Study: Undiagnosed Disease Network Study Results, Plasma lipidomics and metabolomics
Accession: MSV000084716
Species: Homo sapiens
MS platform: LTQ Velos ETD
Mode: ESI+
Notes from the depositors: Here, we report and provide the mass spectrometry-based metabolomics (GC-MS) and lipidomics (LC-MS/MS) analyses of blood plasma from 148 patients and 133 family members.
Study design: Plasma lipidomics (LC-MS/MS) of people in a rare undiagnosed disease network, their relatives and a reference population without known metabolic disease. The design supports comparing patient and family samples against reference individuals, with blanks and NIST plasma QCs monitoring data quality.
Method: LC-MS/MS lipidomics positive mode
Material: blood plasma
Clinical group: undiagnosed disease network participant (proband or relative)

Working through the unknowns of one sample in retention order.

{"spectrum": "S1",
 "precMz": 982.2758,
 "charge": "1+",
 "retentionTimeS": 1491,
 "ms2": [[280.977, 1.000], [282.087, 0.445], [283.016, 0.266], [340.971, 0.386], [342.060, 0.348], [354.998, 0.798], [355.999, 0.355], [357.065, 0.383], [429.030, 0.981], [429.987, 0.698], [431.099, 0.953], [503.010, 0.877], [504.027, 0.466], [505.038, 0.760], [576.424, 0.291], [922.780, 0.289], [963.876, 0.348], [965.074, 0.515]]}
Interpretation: Best ion formula, uncertain: C43H52NO25+. A better scan would help confirm this.

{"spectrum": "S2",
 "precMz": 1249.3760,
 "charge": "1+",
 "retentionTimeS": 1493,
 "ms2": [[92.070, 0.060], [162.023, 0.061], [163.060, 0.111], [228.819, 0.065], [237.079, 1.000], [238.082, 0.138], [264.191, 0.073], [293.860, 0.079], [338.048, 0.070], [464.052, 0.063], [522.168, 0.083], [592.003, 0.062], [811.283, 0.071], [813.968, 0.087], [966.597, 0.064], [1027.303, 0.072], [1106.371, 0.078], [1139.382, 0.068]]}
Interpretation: Fragments with one fitting formula: 163.060 C6H11O5+, 92.070 C3H10NO2+. Formula: undetermined. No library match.

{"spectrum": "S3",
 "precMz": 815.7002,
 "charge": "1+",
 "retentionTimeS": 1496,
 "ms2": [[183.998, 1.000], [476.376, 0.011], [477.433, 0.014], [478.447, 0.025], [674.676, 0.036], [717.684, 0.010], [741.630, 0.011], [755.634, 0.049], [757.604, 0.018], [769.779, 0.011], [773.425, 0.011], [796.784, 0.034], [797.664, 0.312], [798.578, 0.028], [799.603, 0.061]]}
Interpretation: Composition C47H96N2O6P+; not identified further. A better scan would help confirm this.

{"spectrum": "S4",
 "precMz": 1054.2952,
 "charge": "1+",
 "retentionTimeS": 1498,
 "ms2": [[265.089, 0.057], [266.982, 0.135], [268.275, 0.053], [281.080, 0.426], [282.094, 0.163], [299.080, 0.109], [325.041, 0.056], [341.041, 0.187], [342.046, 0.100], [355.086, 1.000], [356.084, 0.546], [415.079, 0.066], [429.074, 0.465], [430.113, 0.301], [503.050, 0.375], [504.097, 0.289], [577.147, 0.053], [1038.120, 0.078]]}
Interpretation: Likely siloxane background ion. A better scan would help confirm this.

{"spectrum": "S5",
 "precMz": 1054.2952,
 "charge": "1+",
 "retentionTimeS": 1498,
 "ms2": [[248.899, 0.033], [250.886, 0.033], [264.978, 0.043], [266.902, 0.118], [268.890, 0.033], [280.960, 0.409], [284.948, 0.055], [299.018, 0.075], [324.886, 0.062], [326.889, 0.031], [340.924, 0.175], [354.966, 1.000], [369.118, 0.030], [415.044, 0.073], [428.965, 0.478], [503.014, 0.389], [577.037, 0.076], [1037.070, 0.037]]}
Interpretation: Likely siloxane background ion. A better scan would help confirm this.

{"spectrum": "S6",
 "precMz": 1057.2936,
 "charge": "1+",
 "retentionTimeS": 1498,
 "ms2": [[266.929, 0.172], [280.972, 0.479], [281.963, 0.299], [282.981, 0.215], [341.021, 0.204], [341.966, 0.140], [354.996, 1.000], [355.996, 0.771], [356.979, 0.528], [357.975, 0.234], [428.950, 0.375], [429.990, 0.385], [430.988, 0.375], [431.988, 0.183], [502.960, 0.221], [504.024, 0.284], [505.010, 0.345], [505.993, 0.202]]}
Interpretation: Likely siloxane background ion. A better scan would help confirm this.

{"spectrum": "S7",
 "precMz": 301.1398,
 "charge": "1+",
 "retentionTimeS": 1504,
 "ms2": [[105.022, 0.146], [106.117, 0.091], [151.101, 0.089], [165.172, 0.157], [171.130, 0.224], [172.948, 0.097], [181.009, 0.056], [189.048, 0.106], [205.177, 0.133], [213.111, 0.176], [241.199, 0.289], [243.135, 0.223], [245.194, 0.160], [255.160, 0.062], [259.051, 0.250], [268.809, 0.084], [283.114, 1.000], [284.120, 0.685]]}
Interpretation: Best ion formula, uncertain: C16H22NaO4+. A better scan would help confirm this.

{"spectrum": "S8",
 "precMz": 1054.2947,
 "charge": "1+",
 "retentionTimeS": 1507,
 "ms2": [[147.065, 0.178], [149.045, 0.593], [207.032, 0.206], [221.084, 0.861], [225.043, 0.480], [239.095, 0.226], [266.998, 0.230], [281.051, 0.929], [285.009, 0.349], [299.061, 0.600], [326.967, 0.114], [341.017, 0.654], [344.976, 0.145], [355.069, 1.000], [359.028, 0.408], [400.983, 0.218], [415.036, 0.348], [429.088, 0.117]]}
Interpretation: Fragments with one fitting formula: 149.045 C5H9O5+, 147.065 C6H11O4+. Formula: undetermined. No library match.

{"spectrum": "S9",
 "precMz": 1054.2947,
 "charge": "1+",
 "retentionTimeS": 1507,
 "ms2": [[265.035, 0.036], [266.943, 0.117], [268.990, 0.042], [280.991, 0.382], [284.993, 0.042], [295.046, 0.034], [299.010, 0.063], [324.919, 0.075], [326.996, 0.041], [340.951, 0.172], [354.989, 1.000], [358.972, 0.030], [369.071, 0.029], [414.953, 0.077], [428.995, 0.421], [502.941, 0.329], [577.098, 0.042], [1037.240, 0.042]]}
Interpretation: Likely siloxane background ion. A better scan would help confirm this.

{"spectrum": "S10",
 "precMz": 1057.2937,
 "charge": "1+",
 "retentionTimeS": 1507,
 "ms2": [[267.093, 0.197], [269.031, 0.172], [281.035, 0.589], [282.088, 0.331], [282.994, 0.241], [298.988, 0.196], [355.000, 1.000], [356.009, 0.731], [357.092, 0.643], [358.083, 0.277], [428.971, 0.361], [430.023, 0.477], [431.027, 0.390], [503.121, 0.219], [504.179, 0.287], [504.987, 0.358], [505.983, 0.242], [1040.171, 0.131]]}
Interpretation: Likely siloxane background ion. A better scan would help confirm this.

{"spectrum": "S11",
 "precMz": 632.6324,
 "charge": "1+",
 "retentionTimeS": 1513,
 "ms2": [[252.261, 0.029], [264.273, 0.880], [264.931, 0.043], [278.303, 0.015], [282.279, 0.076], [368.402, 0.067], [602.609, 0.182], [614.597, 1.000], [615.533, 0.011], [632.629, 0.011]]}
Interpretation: Best ion formula, uncertain: C42H82NO2+. A better scan would help confirm this. Some main peaks are unassigned, so the spectrum may be mixed.

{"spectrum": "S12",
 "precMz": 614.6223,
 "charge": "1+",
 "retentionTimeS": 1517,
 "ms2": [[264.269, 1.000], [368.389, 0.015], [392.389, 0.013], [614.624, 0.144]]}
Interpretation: Tentatively the lipid Cer 42:1;O2 (C42H83NO3, [M+H-2H2O]+).

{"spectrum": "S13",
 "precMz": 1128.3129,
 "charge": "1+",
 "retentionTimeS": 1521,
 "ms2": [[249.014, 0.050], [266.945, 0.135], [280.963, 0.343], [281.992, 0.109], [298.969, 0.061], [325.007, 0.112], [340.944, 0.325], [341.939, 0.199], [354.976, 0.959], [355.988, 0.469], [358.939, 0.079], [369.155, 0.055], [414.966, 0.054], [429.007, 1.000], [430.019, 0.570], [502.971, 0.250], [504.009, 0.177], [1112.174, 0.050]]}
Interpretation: Likely siloxane background ion. A better scan would help confirm this.

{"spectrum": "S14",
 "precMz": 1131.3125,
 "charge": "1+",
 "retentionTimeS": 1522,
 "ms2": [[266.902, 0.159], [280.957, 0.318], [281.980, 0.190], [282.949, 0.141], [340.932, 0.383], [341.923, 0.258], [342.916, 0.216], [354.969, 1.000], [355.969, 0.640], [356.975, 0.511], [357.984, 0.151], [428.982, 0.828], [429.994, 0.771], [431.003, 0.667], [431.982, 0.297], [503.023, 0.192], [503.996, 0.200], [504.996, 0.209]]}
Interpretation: Likely siloxane background ion. A better scan would help confirm this.

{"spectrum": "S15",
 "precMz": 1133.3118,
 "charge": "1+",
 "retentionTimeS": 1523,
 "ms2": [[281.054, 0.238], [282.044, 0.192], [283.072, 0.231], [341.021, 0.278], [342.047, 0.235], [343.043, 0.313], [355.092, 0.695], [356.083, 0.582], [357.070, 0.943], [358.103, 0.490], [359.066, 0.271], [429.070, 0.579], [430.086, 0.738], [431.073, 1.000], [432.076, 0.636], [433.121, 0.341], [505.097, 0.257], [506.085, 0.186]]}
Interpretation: Likely siloxane background ion. A better scan would help confirm this.

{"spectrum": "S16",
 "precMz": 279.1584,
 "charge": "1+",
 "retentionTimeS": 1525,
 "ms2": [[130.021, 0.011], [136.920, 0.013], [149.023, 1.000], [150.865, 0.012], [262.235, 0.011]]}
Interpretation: Ion C16H23O4+, likely [M+H]+ of C16H22O4; structure open. Likely class: Benzene and substituted derivatives.
Possible structures for C16H22O4 [M+H]+ (probability): Dibutyl phthalate, CCCCOC(=O)c1ccccc1C(=O)OCCCC (0.27); Diisobutyl phthalate, CC(C)COC(=O)c1ccccc1C(=O)OCC(C)C (0.08); Octyl hydrogen phthalate, CCCCCCCCOC(=O)c1ccccc1C(=O)O (0.07); none of these (0.58)

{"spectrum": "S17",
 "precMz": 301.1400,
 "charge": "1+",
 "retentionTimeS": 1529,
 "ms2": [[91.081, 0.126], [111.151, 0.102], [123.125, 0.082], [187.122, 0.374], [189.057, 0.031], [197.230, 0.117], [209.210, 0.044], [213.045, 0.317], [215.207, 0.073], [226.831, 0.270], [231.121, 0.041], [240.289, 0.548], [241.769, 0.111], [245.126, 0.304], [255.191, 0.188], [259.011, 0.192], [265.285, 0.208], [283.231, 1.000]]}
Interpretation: Best ion formula, uncertain: C16H22NaO4+. A better scan would help confirm this.

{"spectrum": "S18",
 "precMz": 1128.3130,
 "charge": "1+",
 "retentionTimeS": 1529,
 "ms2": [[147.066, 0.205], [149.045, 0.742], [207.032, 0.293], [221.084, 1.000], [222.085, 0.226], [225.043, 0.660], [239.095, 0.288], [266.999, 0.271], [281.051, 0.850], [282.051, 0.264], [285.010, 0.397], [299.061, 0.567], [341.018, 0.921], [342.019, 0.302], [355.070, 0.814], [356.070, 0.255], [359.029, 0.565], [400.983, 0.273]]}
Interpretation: Fragments with one fitting formula: 149.045 C5H9O5+, 147.066 C6H11O4+. Formula: undetermined. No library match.

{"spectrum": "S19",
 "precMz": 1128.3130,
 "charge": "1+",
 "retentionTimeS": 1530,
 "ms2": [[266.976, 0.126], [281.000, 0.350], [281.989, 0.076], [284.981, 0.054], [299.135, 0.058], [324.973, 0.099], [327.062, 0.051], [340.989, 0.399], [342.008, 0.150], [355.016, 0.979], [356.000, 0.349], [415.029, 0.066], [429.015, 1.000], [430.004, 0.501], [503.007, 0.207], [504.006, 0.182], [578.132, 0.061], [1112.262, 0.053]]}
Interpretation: Likely siloxane background ion. A better scan would help confirm this.

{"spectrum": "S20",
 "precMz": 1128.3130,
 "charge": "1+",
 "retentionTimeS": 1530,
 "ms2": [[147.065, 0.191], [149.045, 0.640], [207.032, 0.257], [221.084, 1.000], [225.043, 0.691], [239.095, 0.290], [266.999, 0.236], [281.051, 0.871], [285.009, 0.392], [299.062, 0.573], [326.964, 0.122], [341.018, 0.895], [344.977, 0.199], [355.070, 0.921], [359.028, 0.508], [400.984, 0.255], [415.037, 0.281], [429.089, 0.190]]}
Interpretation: Fragments with one fitting formula: 149.045 C5H9O5+, 147.065 C6H11O4+. Formula: undetermined. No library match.

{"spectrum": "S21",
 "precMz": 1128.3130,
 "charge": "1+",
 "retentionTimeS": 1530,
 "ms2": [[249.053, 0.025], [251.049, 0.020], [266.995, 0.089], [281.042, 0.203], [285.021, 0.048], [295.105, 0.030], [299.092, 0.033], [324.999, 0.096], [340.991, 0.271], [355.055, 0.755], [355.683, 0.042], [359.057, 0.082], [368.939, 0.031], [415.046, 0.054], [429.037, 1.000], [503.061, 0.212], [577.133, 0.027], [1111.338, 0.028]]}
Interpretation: Likely siloxane background ion. A better scan would help confirm this.

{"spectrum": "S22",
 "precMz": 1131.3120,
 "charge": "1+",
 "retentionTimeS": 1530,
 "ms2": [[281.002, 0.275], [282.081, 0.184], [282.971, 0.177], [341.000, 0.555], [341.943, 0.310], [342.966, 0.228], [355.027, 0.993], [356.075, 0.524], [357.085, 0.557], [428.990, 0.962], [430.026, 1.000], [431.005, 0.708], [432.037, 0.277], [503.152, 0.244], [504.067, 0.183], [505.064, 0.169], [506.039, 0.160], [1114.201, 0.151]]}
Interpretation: Likely siloxane background ion. A better scan would help confirm this.

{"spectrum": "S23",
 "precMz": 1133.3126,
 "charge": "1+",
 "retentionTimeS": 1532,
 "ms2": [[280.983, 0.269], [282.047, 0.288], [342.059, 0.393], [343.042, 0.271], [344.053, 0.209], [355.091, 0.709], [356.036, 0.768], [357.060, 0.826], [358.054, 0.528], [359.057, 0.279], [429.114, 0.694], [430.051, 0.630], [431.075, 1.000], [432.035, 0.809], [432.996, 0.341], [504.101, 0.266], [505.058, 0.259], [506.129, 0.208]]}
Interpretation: Likely siloxane background ion. A better scan would help confirm this.

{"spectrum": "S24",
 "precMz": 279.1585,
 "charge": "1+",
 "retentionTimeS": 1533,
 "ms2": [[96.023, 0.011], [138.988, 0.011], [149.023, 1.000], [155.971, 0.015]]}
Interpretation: Ion C16H23O4+, likely [M+H]+ of C16H22O4; structure open. Likely class: Benzene and substituted derivatives.
Possible structures for C16H22O4 [M+H]+ (probability): Dibutyl phthalate, CCCCOC(=O)c1ccccc1C(=O)OCCCC (0.27); Diisobutyl phthalate, CC(C)COC(=O)c1ccccc1C(=O)OCC(C)C (0.08); Octyl hydrogen phthalate, CCCCCCCCOC(=O)c1ccccc1C(=O)O (0.07); none of these (0.58)

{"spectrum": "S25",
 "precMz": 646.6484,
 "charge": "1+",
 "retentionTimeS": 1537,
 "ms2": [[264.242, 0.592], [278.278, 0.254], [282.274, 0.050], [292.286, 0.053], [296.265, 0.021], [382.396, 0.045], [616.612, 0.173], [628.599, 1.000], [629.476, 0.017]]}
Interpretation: Best ion formula, uncertain: C43H84NO2+. A better scan would help confirm this. Some main peaks are unassigned, so the spectrum may be mixed.
